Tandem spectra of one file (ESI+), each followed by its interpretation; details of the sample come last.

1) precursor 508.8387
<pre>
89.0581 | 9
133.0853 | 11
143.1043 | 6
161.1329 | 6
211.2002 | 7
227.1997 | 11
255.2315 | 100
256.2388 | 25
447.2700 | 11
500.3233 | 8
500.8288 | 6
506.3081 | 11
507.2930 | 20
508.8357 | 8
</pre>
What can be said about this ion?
Low-mass fragments fit 161.1329 C12H17+. Eluted at 6.8 min.

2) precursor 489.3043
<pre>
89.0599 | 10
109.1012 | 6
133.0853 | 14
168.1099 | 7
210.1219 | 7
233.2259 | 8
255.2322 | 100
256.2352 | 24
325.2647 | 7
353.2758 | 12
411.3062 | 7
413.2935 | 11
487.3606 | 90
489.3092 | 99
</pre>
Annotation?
Low-mass fragments fit 109.1012 C8H13+, 89.0599 C4H9O2+. Eluted at 6.8 min.

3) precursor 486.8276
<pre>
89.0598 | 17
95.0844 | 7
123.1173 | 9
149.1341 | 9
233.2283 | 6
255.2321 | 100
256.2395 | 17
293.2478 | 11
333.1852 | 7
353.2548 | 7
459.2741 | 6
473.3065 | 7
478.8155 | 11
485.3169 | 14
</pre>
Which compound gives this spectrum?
Low-mass fragments fit 123.1173 C9H15+, 89.0598 C4H9O2+. Often a marker: 89.0598 (polyethylene glycol unit); isomers are possible. Eluted at 6.8 min.

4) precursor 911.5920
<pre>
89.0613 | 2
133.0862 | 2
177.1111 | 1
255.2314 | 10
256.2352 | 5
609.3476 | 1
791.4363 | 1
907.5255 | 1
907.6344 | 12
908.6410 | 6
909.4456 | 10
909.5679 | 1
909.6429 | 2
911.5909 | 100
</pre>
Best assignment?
Ion formula probably C44H88NaO17+. Eluted at 6.8 min.

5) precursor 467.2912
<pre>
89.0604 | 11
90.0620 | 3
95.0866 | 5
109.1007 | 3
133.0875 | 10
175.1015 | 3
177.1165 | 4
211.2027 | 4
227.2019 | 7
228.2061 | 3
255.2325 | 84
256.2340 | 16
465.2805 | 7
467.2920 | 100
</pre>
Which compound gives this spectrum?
Tentatively Menaquinone-4, CC(C)=CCCC(C)=CCCC(C)=CCCC(C)=CCC1=C(C)C(=O)c2ccccc2C1=O (C31H40O2, [M+Na]+). A better scan would help confirm this. (p = 0.53). Eluted at 6.8 min.
Ranked candidates for C31H40O2 [M+Na]+: Menaquinone-4, CC(C)=CCCC(C)=CCCC(C)=CCCC(C)=CCC1=C(C)C(=O)c2ccccc2C1=O (0.53); none of these (0.47)
Assigned peaks: 255.2325 C16H31O2+; 467.2920 C31H40NaO2+ precursor

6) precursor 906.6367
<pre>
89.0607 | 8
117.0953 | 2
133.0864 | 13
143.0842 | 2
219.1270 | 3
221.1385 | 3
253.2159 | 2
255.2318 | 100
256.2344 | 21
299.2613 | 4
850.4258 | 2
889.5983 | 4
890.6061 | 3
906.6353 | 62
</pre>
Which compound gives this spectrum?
Likely CCCCCCCCCCCCCC(=O)OCCOCCOCCOCCOCCOCCOCCOCCOCCOCCOCCOCCOCCOCCOCCO or a close isomer (C44H88O17, [M+NH4]+). Class: Fatty Acyls. (p = 0.76). Eluted at 6.8 min.
Ranked candidates for C44H88O17 [M+NH4]+: CCCCCCCCCCCCCC(=O)OCCOCCOCCOCCOCCOCCOCCOCCOCCOCCOCCOCCOCCOCCOCCO (0.76); none of these (0.24)
Assigned peaks: 255.2318 C16H31O2+; 906.6353 C44H92NO17+ precursor

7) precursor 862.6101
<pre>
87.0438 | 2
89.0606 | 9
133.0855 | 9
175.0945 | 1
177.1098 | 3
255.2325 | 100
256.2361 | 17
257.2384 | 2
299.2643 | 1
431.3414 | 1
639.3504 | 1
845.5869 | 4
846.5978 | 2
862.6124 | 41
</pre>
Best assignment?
Likely CCCCCCCCCCCCCC(=O)OCCOCCOCCOCCOCCOCCOCCOCCOCCOCCOCCOCCOCCOCCO or a close isomer (C42H84O16, [M+NH4]+). Class: Fatty Acyls. (p = 0.78). Eluted at 6.8 min.
Ranked candidates for C42H84O16 [M+NH4]+: CCCCCCCCCCCCCC(=O)OCCOCCOCCOCCOCCOCCOCCOCCOCCOCCOCCOCCOCCOCCO (0.78); none of these (0.22)
Assigned peaks: 255.2325 C16H31O2+; 845.5869 C42H85O16+ (NH3 lost); 862.6124 C42H88NO16+ precursor

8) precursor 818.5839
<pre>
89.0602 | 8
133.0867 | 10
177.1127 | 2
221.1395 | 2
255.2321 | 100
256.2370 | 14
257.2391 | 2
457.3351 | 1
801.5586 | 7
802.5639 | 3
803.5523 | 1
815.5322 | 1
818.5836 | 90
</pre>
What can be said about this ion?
Likely CCCCCCCCCCCCCC(=O)OCCOCCOCCOCCOCCOCCOCCOCCOCCOCCOCCOCCOCCO or a close isomer (C40H80O15, [M+NH4]+). Class: Fatty Acyls. (p = 0.78). Eluted at 6.9 min.
Ranked candidates for C40H80O15 [M+NH4]+: CCCCCCCCCCCCCC(=O)OCCOCCOCCOCCOCCOCCOCCOCCOCCOCCOCCOCCOCCO (0.78); none of these (0.22)
Assigned peaks: 89.0602 C4H9O2+; 255.2321 C16H31O2+; 801.5586 C40H81O15+ (NH3 lost); 818.5836 C40H84NO15+ precursor

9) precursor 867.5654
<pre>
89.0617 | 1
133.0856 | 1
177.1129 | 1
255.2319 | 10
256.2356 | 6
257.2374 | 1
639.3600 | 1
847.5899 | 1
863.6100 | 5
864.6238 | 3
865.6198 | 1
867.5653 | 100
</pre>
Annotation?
Ion formula probably C42H84NaO16+. This ion alone may not settle the call. Eluted at 6.9 min.

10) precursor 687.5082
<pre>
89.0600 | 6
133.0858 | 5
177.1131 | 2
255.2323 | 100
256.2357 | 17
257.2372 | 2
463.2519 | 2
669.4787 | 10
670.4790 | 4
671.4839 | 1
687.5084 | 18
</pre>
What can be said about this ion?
Likely formula C35H72O12 ([M+H]+, ion C35H73O12+). Class: Organooxygen compounds. What was isolated is the M+2 isotope of that ion. (p = 0.71). Eluted at 6.9 min.

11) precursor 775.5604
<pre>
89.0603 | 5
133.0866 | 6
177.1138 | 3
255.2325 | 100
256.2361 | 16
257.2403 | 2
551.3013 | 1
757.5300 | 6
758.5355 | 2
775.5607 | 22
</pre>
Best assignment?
Ion formula probably C39H81O14+. What was isolated is the M+2 isotope of that ion. (p = 0.61). Eluted at 6.9 min.

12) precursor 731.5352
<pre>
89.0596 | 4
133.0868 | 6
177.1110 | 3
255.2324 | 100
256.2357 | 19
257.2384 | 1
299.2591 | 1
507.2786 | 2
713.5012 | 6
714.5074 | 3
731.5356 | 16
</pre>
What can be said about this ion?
Ion formula probably C37H77O13+. What was isolated is the M+2 isotope of that ion. (p = 0.55). Eluted at 6.9 min.

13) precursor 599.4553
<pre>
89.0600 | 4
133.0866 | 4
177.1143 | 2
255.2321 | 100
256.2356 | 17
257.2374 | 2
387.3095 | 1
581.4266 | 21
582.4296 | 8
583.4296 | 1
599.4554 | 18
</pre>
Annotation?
Ion formula probably C40H59N2O2+. This spectrum alone may not be enough to confirm it. (p = 0.59). Eluted at 7.0 min.
Ranked candidates for C20H29NO [2M+H]+: 2-Undecyl-4(1H)-quinolinone, CCCCCCCCCCCc1cc(=O)c2ccccc2[nH]1 (0.30); none of these (0.70)
Assigned peaks: 255.2321 C16H31O2+; 599.4554 C40H59N2O2+ precursor

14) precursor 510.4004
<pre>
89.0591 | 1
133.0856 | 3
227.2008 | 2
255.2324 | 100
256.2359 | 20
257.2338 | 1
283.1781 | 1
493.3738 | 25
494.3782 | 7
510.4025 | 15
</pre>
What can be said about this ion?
Tentatively CCCCCCCCCCCCCC(=O)OCCOCCOCCOCCOCCOCCO or a related isomer (C26H52O8, [M+NH4]+). Class: Fatty Acyls. (p = 0.60). Eluted at 7.0 min.
Ranked candidates for C26H52O8 [M+NH4]+: CCCCCCCCCCCCCC(=O)OCCOCCOCCOCCOCCOCCO (0.60); none of these (0.40)
Assigned peaks: 255.2324 C16H31O2+; 493.3738 C26H53O8+ (NH3 lost); 510.4025 C26H56NO8+ precursor

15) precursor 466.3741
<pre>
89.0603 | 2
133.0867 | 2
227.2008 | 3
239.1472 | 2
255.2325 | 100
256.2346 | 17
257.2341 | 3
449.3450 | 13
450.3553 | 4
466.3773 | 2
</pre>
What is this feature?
Tentatively CCCCCCCCCCCCCC(=O)OCCOCCOCCOCCOCCO or a related isomer (C24H48O7, [M+NH4]+). Class: Fatty Acyls. (p = 0.67). Eluted at 7.0 min.
Ranked candidates for C24H48O7 [M+NH4]+: CCCCCCCCCCCCCC(=O)OCCOCCOCCOCCOCCO (0.67); none of these (0.33)
Assigned peaks: 255.2325 C16H31O2+; 449.3450 C24H49O7+ (NH3 lost); 466.3773 C24H52NO7+ precursor

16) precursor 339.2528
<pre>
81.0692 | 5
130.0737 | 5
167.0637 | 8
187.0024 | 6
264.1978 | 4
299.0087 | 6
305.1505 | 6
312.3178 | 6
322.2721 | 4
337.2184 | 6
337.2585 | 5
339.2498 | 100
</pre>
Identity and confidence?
Ion formula probably C20H35O4+. A better scan would help confirm this. Eluted at 7.0 min.

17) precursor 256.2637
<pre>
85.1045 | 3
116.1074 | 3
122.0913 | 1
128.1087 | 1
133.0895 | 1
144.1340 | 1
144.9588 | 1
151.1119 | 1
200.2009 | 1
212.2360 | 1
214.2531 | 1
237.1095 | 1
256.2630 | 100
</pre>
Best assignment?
Likely formula C16H33NO ([M+H]+, ion C16H34NO+). Eluted at 7.1 min.

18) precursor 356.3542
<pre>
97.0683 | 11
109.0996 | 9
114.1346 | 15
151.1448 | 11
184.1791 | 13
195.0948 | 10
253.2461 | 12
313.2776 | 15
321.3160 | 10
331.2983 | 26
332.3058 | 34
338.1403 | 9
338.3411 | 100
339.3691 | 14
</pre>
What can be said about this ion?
Composition C22H46NO2+; not identified further. A better scan would help confirm this. Some main peaks are unassigned, so the spectrum may be mixed. Eluted at 7.1 min.

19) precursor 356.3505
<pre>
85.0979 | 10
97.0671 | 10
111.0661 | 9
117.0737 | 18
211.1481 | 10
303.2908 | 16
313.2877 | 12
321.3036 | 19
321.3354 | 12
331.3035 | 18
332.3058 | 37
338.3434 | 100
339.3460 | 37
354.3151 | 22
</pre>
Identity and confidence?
Ion formula probably C22H46NO2+. A better scan would help confirm this. Eluted at 7.2 min.

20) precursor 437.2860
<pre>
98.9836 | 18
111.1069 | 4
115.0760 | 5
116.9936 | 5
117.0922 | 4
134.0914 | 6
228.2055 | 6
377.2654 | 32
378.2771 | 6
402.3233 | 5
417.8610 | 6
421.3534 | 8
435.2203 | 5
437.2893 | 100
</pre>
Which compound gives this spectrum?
Ion formula probably C23H42NaO6+. A better scan would help confirm this. Eluted at 7.3 min.

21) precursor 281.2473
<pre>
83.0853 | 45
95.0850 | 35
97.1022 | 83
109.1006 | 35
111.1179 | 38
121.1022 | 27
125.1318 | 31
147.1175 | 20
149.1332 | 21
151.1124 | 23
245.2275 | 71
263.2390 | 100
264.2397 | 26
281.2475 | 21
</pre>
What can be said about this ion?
Composition C18H33O2+; not identified further. A better scan would help confirm this. Eluted at 7.3 min.

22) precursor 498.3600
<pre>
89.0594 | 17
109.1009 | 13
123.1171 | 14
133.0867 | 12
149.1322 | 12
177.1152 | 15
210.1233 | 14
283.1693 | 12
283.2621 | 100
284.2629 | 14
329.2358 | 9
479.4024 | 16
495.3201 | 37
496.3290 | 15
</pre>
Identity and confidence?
Low-mass fragments fit 149.1322 C11H17+, 123.1171 C9H15+, 109.1009 C8H13+, 89.0594 C4H9O2+. Often a marker: 89.0594 (polyethylene glycol unit); isomers are possible. Eluted at 7.4 min.

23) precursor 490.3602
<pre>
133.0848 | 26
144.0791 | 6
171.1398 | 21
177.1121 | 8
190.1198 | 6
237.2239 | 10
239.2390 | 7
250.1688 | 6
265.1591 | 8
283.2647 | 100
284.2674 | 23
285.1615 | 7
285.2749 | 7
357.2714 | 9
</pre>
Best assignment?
Ion formula probably C30H49O5+. What was isolated is the M+1 isotope of that ion. Eluted at 7.4 min.

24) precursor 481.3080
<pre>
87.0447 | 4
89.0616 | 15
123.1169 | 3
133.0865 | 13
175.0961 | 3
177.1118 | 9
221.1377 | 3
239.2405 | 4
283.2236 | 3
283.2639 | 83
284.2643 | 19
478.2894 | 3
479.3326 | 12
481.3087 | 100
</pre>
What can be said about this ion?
Ion formula probably C29H46KO3+. This ion alone may not settle the call. (p = 0.51). Eluted at 7.4 min.
Assigned peaks: 87.0447 C4H7O2+; 283.2639 C18H35O2+; 481.3087 C29H46KO3+ precursor

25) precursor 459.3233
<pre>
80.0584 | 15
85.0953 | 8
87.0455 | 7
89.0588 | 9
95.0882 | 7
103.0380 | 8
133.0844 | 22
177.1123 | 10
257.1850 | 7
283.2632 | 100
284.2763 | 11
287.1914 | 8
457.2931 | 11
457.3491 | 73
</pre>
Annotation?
Ion formula probably C27H43N2O4+. A better scan would help confirm this. Eluted at 7.4 min.

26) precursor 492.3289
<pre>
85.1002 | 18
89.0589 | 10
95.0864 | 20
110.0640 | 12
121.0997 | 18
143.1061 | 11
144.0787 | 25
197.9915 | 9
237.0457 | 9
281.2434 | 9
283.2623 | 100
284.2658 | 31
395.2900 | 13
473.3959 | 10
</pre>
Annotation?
Ion formula probably C28H46NO6+. A better scan would help confirm this. (p = 0.60). Eluted at 7.4 min.
Assigned peaks: 85.1002 C6H13+; 143.1061 C8H15O2+; 283.2623 C18H35O2+

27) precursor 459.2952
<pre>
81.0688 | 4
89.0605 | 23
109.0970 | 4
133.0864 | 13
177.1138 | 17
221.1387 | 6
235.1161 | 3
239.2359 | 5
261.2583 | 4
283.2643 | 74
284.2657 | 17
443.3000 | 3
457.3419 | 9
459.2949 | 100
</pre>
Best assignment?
Ion formula probably C24H43O8+. A better scan would help confirm this. (p = 0.80). Eluted at 7.4 min.
Assigned peaks: 81.0688 C6H9+; 89.0605 C4H9O2+; 221.1387 C10H21O5+; 235.1161 C10H19O6+; 239.2359 C16H31O+; 261.2583 C19H33+; 283.2643 C18H35O2+; 459.2949 C24H43O8+ precursor

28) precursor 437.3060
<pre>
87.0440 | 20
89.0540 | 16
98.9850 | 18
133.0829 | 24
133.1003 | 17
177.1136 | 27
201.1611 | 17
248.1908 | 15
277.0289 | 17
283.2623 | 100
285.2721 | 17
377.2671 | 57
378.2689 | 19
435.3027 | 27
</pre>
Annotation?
Low-mass fragments fit 87.0440 C4H7O2+. Eluted at 7.4 min.

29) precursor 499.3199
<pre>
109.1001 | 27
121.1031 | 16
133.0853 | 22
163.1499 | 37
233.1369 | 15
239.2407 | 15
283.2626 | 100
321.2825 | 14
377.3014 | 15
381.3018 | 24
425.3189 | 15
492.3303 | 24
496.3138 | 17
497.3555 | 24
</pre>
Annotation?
Losses from the precursor: C2H2O3 to 425.3189. Low-mass fragments fit 109.1001 C8H13+. Eluted at 7.4 min.

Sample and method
Species: Homo sapiens
Instrument: maXis
Study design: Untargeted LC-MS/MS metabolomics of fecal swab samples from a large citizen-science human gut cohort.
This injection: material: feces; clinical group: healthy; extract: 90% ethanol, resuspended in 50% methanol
Data set: AmericanGut3K dataset
